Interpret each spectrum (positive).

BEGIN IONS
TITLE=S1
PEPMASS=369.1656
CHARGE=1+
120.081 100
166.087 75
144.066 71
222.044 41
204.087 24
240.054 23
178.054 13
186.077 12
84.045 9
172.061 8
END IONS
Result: Precursor loses C8H13NO5 to 166.087. Low-mass fragments fit 172.061 C7H10NO4+, 144.066 C6H10NO3+, 120.081 C8H10N+, 84.045 C4H6NO+. Ranked ion formulas (unconfirmed): C17H25N2O7+ (71% of fragment height). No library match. Retention 0.6 min.

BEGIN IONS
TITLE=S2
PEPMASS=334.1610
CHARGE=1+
202.070 100
86.097 83 C5H12N+
157.061 69 C6H9N2O3+
132.102 56 C6H14NO2+
175.071 55 C6H11N2O4+
203.067 53 C7H11N2O5+
243.134 38 C11H19N2O4+
187.144 30 C9H19N2O2+
129.066 29 C5H9N2O2+
197.129 23 C10H17N2O2+
END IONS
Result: Ion C13H24N3O7+, likely [M+H]+ of C13H23N3O7; structure open. Retention 0.7 min.
Structure candidates for C13H23N3O7 [M+H]+, most likely first: Ser-Asp-Leu, CC(C)CC(NC(=O)C(CC(=O)O)NC(=O)C(N)CO)C(=O)O (8%); Ser-Asp-Ile, CCC(C)C(NC(=O)C(CC(=O)O)NC(=O)C(N)CO)C(=O)O (5%); none of these (87%)

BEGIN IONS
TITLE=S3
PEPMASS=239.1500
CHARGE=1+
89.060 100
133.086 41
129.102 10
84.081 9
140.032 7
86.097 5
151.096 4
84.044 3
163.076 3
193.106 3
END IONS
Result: Low-mass fragments fit 133.086 C6H13O3+, 129.102 C6H13N2O+, 89.060 C4H9O2+, 84.081 C5H10N+. Ranked ion formulas (unconfirmed): C10H23O6+ (63% of fragment height). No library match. Retention 0.7 min.

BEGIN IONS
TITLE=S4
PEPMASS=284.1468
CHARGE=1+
284.147 100 C12H23NNaO5+ (precursor)
129.103 14
84.081 10 C5H10N+
86.097 8 C5H12N+
120.081 7 C8H10N+
136.076 6 C8H10NO+
84.044 5 C4H6NO+
110.071 4
134.097 3 C9H12N+
263.098 3
END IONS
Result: Ion C12H23NNaO5+, likely [M+Na]+ of C12H23NO5; structure open. Another ion of the same compound would help confirm this. Retention 2.0 min.

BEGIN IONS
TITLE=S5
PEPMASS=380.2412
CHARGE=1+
380.241 100 C19H35NNaO5+ (precursor)
362.232 17 C19H33NNaO4+
128.032 16 C3H7NNaO3+
323.744 3
279.311 2
117.044 2
END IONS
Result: Ion formula probably C19H35NNaO5+. Retention 4.2 min.

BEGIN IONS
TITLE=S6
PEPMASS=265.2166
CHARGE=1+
95.086 100 C7H11+
265.216 94 C17H29O2+ (precursor)
109.101 77 C8H13+
121.101 75 C9H13+
81.070 65 C6H9+
147.117 64 C11H15+
229.196 58 C17H25+
93.070 50 C7H9+
97.065 48 C6H9O+
247.206 47 C17H27O+
END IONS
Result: The ion is C17H29O2+. This scan alone may not settle the call. Retention 4.3 min.

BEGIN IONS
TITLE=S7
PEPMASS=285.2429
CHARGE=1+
285.243 100 C17H33O3+ (precursor)
95.086 26 C7H11+
81.070 20 C6H9+
85.101 16 C6H13+
109.101 16 C8H13+
97.101 15 C7H13+
83.086 13 C6H11+
111.117 12 C8H15+
80.948 10
123.117 9 C9H15+
END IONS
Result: Tentatively the lipid MG 14:0 (C17H34O4, [M+H-H2O]+). Retention 4.6 min.

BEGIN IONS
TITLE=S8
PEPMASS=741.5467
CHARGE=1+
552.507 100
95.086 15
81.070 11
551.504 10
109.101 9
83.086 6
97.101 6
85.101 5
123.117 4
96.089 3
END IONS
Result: Ion formula probably C38H79NO10P+. The selected precursor is its M+1 isotope peak. Retention 5.3 min.

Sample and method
Organism or sample type: Bacillus subtilis
Mass spectrometer: Q Exactive
Study: Bacillus-Fungus interaction IV
Accession: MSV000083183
